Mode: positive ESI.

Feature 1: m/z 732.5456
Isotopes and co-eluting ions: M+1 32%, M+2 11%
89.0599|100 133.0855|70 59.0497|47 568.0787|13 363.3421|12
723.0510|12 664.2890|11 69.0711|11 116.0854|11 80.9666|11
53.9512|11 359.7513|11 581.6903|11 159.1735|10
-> [M+NH4]+ of C36H74O13; a weak lead is CCCCCCCCCCCCOCCOCCOCCOCCOCCOCCOCCOCCOCCOCCOCCOCCO or something close to it. tR 90 s. Energy setting: 30.
Annotated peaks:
  m/z 59.0497 C3H7O+
  m/z 89.0599 C4H9O2+
  m/z 133.0855 C6H13O3+
Candidates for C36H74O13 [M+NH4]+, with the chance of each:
  CCCCCCCCCCCCOCCOCCOCCOCCOCCOCCOCCOCCOCCOCCOCCOCCO: 0.38
  CCCCCCCOCCOCCOCCOCCOCCOCCOCCOCCOCCOCCOCCOCCOCCCCC: 0.05
  CCCCCCCCOCCOCCOCCOCCOCCOCCOCCOCCOCCOCCOCCOCCOCCCC: 0.04
  CCCCCCOCCOCCOCCOCCOCCOCCOCCOCCOCCOCCOCCOCCOCCCCCC: 0.03
  other: 0.50

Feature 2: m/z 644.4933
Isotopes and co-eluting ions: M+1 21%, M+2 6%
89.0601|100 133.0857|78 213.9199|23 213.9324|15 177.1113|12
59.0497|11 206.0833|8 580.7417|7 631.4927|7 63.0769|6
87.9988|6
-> C32H70NO11+; most likely C32H66O11 as [M+NH4]+. No structure assigned. Likely class: Organooxygen compounds. A better scan would help confirm this. tR 90 s. Energy setting: 30.
Annotated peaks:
  m/z 59.0497 C3H7O+
  m/z 89.0601 C4H9O2+
  m/z 133.0857 C6H13O3+
  m/z 177.1113 C8H17O4+
Candidates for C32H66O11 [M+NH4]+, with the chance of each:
  CCCCCCCCCCCCOCCOCCOCCOCCOCCOCCOCCOCCOCCOCCO: 0.30
  CC(C)CC(C)CC(CC(C)C)OCCOCCOCCOCCOCCOCCOCCOCCOCCOCCO: 0.05
  CCCCCCCCCCC(C)OCCOCCOCCOCCOCCOCCOCCOCCOCCOCCO (in silico): 0.03
  other: 0.62

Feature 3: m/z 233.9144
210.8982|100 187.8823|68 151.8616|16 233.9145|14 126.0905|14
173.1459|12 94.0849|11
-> Likely inorganic or metal-containing ion. tR 90 s. Energy setting: 30.

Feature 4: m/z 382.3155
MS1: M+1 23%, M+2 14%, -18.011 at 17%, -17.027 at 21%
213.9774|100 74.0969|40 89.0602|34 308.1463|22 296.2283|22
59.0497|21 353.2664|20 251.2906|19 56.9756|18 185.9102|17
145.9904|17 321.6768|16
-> Small ions: 89.0602 C4H9O2+, 74.0969 C4H12N+. Commonly read as 89.0602 (polyethylene glycol unit), though other structures fit. tR 91 s. Energy setting: 30.

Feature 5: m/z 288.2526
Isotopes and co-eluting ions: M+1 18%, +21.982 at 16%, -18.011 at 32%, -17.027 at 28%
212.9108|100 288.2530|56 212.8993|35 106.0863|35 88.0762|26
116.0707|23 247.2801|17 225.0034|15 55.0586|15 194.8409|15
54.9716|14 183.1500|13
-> Ion formula probably C16H34NO3+. A better scan would help confirm this. Some main peaks are unassigned, so the spectrum may be mixed. tR 91 s. Energy setting: 30.

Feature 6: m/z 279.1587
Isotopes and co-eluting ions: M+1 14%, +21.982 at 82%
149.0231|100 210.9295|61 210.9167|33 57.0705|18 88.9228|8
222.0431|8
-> [M+H]+ of C16H22O4; a weak lead is Dibutyl phthalate, CCCCOC(=O)c1ccccc1C(=O)OCCCC or something close to it. Likely class: Benzene and substituted derivatives. tR 91 s. Energy setting: 30.
Annotated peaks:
  m/z 57.0705 C4H9+
  m/z 149.0231 C8H5O3+
Candidates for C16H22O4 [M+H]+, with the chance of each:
  Dibutyl phthalate, CCCCOC(=O)c1ccccc1C(=O)OCCCC: 0.47
  Diisobutyl phthalate, CC(C)COC(=O)c1ccccc1C(=O)OCC(C)C: 0.09
  2-Methyl butyl propyl phthalate, CCCOC(=O)c1ccccc1C(=O)OCC(C)CC: 0.06
  Octyl hydrogen phthalate, CCCCCCCCOC(=O)c1ccccc1C(=O)O: 0.06
  MEHP, CCCCC(CC)COC(=O)c1ccccc1C(=O)O: 0.04
  other: 0.28

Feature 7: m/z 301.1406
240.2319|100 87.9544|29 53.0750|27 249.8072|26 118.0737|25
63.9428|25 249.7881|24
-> Ion formula C16H22NaO4+; adduct and structure open. This ion alone may not settle the call. Some main peaks are unassigned, so the spectrum may be mixed. The spectrum may be mixed. tR 92 s. Energy setting: 30.

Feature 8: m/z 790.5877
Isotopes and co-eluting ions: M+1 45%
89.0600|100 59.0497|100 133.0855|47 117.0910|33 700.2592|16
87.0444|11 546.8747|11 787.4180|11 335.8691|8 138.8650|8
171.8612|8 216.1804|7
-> Ion formula probably C39H84NO14+. This spectrum alone may not be enough to confirm it. tR 92 s. Energy setting: 30.
Annotated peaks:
  m/z 59.0497 C3H7O+
  m/z 87.0444 C4H7O2+
  m/z 89.0600 C4H9O2+
  m/z 117.0910 C6H13O2+
  m/z 133.0855 C6H13O3+
Candidates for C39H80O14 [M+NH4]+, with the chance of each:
  CCCCCCCCCCCCCOCCOCCOCCOCCOCCOCCOCCOCCOCCOCCOCCOCCOCCO: 0.17
  CC(C)CCCCCCCCCCOCCOCCOCCOCCOCCOCCOCCOCCOCCOCCOCCOCCOCCO: 0.03
  other: 0.80

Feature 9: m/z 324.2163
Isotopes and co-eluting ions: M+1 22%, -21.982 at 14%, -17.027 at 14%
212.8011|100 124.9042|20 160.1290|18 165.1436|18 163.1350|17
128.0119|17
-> Ion formula probably C18H30NO4+. Some main peaks are unassigned, so the spectrum may be mixed. tR 92 s. Energy setting: 30.

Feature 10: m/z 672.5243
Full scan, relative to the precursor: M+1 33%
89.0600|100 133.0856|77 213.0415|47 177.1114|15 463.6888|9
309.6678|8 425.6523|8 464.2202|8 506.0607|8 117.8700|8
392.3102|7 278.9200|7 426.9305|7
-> C34H74NO11+; most likely C34H70O11 as [M+NH4]+. No structure assigned. Likely class: Organooxygen compounds. A better scan would help confirm this. tR 93 s. Energy setting: 30.
Annotated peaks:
  m/z 89.0600 C4H9O2+
  m/z 133.0856 C6H13O3+
  m/z 177.1114 C8H17O4+
Candidates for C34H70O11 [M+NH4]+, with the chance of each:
  CCCCCCCCCCCCCCOCCOCCOCCOCCOCCOCCOCCOCCOCCOCCO: 0.25
  CCCCCCCCCCCCC(C)OCCOCCOCCOCCOCCOCCOCCOCCOCCOCCO (in silico): 0.05
  other: 0.70

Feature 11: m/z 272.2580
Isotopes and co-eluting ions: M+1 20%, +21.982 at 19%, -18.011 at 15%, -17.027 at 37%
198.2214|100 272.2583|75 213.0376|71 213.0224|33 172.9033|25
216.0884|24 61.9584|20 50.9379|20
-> Ion formula probably C16H34NO2+. tR 93 s. Energy setting: 30.

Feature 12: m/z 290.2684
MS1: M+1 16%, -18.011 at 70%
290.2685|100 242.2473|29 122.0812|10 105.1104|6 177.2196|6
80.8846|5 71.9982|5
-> [M+H]+ of C16H35NO3; a weak lead is N,N-bis(2-hydroxyethyl)dodecan-1-amine oxide, CCCCCCCCCCCC[N+]([O-])(CCO)CCO or something close to it. Likely class: Organonitrogen compounds. A better scan would help confirm this. tR 93 s. Energy setting: 30.
Annotated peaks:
  m/z 122.0812 C4H12NO3+
  m/z 242.2473 C15H32NO+
  m/z 290.2685 precursor
Candidates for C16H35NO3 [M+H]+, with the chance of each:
  N,N-bis(2-hydroxyethyl)dodecan-1-amine oxide, CCCCCCCCCCCC[N+]([O-])(CCO)CCO: 0.50
  other: 0.50

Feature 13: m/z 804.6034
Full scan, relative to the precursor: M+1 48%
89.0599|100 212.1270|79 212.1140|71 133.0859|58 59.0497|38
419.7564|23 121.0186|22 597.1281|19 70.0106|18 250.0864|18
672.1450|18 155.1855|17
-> Small ions: 133.0859 C6H13O3+, 89.0599 C4H9O2+. Commonly read as 133.0859 (polyethylene glycol unit), 89.0599 (polyethylene glycol unit), though other structures fit. tR 94 s. Energy setting: 30.

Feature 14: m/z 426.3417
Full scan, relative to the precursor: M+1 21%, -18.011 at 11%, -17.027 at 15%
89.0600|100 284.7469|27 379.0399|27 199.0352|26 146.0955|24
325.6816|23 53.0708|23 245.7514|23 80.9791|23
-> Ion formula C21H48NO7+; adduct and structure open. A better scan would help confirm this. Some main peaks are unassigned, so the spectrum may be mixed. tR 94 s. Energy setting: 30.

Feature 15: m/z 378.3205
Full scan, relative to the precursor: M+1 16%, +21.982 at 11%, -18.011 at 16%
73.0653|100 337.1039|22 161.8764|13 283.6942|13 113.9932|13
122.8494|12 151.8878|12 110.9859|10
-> Candidate ion formulas, none certain: C20H44NO5+ 0.24. Small ions: 73.0653 C4H9O+. tR 94 s. Energy setting: 30.

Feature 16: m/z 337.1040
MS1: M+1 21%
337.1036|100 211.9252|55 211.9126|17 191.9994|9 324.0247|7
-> Ion formula probably C18H18NaO5+. This ion alone may not settle the call. tR 95 s. Energy setting: 30.

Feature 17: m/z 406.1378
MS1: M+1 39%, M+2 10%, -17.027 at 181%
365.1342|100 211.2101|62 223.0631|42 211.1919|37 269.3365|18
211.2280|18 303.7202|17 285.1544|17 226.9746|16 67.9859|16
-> Likely siloxane background ion. A better scan would help confirm this. tR 95 s. Energy setting: 30.

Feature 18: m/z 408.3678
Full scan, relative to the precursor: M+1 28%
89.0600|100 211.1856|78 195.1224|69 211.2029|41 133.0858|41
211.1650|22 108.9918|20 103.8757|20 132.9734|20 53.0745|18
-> C22H50NO5+; most likely C22H46O5 as [M+NH4]+. No structure assigned. tR 95 s. Energy setting: 30.

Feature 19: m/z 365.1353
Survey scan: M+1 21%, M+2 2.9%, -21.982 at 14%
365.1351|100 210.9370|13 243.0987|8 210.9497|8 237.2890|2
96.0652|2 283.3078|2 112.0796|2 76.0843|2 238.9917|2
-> Ion formula C20H22NaO5+; adduct and structure open. This ion alone may not settle the call. tR 96 s. Energy setting: 30.

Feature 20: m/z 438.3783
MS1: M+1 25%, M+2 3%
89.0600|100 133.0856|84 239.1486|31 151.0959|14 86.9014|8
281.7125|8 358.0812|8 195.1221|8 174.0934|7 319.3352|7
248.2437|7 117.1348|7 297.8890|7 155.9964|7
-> C23H52NO6+; most likely C23H48O6 as [M+NH4]+. No structure assigned. Likely class: Organooxygen compounds. tR 96 s. Energy setting: 30.
Annotated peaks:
  m/z 151.0959 C6H15O4+
  m/z 195.1221 C8H19O5+
  m/z 239.1486 C10H23O6+
Candidates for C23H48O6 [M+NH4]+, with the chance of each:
  2-[2-[2-[2-(2-tridecoxyethoxy)ethoxy]ethoxy]ethoxy]ethanol, CCCCCCCCCCCCCOCCOCCOCCOCCOCCO: 0.13
  CCCCCCCCCCCC(C)OCCOCCOCCOCCOCCO (in silico): 0.08
  CCCCCCCC(CCCCC)OCCOCCOCCOCCOCCO: 0.03
  other: 0.76

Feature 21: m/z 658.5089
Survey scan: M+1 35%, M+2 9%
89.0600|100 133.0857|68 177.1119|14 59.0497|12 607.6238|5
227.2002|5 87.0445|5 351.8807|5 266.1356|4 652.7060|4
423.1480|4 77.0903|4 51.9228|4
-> C33H72NO11+; most likely C33H68O11 as [M+NH4]+. No structure assigned. Likely class: Organooxygen compounds. tR 96 s. Energy setting: 30.
Annotated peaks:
  m/z 59.0497 C3H7O+
  m/z 87.0445 C4H7O2+
  m/z 89.0600 C4H9O2+
  m/z 133.0857 C6H13O3+
  m/z 177.1119 C8H17O4+
  m/z 227.2002 C14H27O2+
Candidates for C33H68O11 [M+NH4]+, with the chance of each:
  C13-Alcohol-10-ethoxylate, CCCCCCCCCCCCCOCCOCCOCCOCCOCCOCCOCCOCCOCCOCCO: 0.15
  CCCCCCCCCCCC(C)OCCOCCOCCOCCOCCOCCOCCOCCOCCOCCO: 0.15
  CC(C)CCCCCCCCCCOCCOCCOCCOCCOCCOCCOCCOCCOCCOCCO: 0.05
  other: 0.65

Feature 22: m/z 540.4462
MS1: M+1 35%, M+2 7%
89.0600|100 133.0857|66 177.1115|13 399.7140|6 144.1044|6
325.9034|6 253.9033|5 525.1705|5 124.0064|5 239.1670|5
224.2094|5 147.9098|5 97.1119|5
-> [M+NH4]+ of C28H58O8; a weak lead is CCCCCCCCCCCCCCOCCOCCOCCOCCOCCOCCOCCO or something close to it. Likely class: Organooxygen compounds. tR 96 s. Energy setting: 30.
Candidates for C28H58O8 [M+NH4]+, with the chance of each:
  CCCCCCCCCCCCCCOCCOCCOCCOCCOCCOCCOCCO: 0.34
  other: 0.66

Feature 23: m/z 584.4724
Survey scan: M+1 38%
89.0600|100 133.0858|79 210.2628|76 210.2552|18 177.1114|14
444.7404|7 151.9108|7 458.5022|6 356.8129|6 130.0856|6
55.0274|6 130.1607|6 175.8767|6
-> C30H66NO9+; most likely C30H62O9 as [M+NH4]+. No structure assigned. A better scan would help confirm this. tR 96 s. Energy setting: 30.
Annotated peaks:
  m/z 89.0600 C4H9O2+
  m/z 133.0858 C6H13O3+
  m/z 177.1114 C8H17O4+
Candidates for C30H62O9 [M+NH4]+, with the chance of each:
  CCCCCCCCCCCCCCOCCOCCOCCOCCOCCOCCOCCOCCO: 0.27
  CCCCCCCOCCOCCOCCOCCOCCOCCOCCOCCOCCCCCCC: 0.03
  CCCCCCCCOCCOCCOCCOCCOCCOCCOCCOCCOCCCCCC: 0.03
  other: 0.67

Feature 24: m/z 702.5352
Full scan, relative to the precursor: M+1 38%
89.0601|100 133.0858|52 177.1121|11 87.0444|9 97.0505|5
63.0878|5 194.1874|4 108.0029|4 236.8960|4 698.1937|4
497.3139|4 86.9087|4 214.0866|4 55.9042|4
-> Ion formula probably C35H76NO12+. tR 97 s. Energy setting: 30.
Annotated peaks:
  m/z 87.0444 C4H7O2+
  m/z 89.0601 C4H9O2+
  m/z 133.0858 C6H13O3+
  m/z 177.1121 C8H17O4+
Candidates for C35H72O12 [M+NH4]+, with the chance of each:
  CCCCCCCCCCCCCOCCOCCOCCOCCOCCOCCOCCOCCOCCOCCOCCO: 0.22
  other: 0.78

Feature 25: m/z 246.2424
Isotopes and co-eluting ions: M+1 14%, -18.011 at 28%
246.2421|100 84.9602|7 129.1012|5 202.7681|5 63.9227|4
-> Ion formula probably C14H32NO2+. A better scan would help confirm this. tR 97 s. Energy setting: 30.

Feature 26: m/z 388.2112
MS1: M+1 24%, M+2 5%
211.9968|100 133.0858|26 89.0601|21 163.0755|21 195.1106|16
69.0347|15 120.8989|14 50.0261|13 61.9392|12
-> Ion formula probably C22H30NO5+. A better scan would help confirm this. tR 98 s. Energy setting: 30.

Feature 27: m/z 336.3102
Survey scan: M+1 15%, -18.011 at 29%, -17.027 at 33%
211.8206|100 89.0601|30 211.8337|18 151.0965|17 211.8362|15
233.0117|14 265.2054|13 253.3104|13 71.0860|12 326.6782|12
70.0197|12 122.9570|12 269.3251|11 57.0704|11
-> Small ions: 151.0965 C6H15O4+, 89.0601 C4H9O2+, 71.0860 C5H11+, 57.0704 C4H9+. Commonly read as 89.0601 (polyethylene glycol unit), though other structures fit. tR 98 s. Energy setting: 30.

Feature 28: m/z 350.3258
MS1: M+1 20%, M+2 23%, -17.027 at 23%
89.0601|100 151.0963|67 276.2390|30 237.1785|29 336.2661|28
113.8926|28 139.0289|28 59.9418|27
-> [M+NH4]+ of C19H40O4; a weak lead is 2-[2-(2-tridecoxyethoxy)ethoxy]ethanol, CCCCCCCCCCCCCOCCOCCOCCO or something close to it. Some main peaks are unassigned, so the spectrum may be mixed. tR 98 s. Energy setting: 30.

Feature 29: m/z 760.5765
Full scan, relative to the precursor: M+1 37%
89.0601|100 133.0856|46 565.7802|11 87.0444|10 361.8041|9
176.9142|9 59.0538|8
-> C38H82NO13+; most likely C38H78O13 as [M+NH4]+. No structure assigned. Likely class: Organooxygen compounds. tR 99 s. Energy setting: 30.
Annotated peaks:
  m/z 87.0444 C4H7O2+
  m/z 89.0601 C4H9O2+
  m/z 133.0856 C6H13O3+
Candidates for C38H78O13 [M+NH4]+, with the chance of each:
  CCCCCCCCCCCCCCOCCOCCOCCOCCOCCOCCOCCOCCOCCOCCOCCOCCO: 0.37
  other: 0.63

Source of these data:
Instrument: Thermo Q Exactive HF-X Orbitrap
Sample: method: reversed phase C30, polarity switching; run type: pooled QC; chromatography: Reversed phase; Thermo Accucore C30 (150 x 2.1 mm, 2.6 µm); sec fraction: QC Pool; material: Blood (plasma); sample source: Plasma VLDL Fraction
Study: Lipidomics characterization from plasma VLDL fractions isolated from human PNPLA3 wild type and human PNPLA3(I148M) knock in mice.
